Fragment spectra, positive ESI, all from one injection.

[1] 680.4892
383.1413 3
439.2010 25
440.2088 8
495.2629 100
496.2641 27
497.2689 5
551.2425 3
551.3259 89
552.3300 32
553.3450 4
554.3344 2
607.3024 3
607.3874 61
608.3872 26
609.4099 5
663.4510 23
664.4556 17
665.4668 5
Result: Ranked ion formulas (unconfirmed): C42H66NO6+, score 0.20. tR 615 s.

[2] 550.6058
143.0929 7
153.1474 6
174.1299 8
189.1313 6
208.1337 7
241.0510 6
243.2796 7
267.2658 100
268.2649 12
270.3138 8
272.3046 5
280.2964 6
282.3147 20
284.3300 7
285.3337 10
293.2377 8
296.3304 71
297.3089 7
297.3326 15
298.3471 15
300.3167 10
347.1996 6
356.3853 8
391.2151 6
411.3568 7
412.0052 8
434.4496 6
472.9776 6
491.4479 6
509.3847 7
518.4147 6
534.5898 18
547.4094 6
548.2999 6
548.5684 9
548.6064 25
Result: Fragments with one fitting formula: 143.0929 C5H11N4O+. tR 565 s.

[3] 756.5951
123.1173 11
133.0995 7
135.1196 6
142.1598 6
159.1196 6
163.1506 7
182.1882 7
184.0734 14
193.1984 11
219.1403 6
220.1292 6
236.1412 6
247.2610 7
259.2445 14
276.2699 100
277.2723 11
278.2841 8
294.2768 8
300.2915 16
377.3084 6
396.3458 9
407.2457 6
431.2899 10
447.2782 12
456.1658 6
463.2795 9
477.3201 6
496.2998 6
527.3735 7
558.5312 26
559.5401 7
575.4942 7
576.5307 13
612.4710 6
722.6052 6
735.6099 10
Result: Likely the lipid HexCer 37:2;O3 (C43H81NO9, [M+H]+). Confidence 0.75. tR 557 s.
Assigned peaks: 123.1173 C9H15+; 142.1598 C9H20N+; 184.0734 C9H12O4+•; 276.2699 C19H34N+; 278.2841 C19H36N+; 300.2915 C18H38NO2+; 396.3458 C24H46NO3+; 576.5307 C41H68O+•

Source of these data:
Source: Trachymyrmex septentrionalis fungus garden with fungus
MS platform: maXis
Strain: JKS1884
Material: fungus garden
Extract: dichloromethane-methanol 2:1
Method: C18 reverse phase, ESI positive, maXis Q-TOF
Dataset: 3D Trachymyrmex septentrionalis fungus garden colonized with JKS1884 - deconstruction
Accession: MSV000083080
